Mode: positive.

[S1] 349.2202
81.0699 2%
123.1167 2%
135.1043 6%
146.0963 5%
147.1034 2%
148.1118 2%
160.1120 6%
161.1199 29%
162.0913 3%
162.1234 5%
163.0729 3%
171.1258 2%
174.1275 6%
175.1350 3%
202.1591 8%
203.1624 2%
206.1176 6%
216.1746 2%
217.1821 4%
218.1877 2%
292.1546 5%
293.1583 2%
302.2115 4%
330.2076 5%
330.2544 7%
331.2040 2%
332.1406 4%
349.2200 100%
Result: By mass alone: 148.1118 C10H14N+, 146.0963 C10H12N+, 81.0699 C6H9+. Elutes at 3.4 min.

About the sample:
Species: Alternaria
Mass spectrometer: Q Exactive
Study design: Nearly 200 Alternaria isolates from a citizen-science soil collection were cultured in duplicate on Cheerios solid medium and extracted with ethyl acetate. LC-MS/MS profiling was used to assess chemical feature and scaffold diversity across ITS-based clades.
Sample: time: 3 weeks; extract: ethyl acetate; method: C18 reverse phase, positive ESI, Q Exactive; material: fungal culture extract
Study: Chemical and Genetic Fungal Diversity
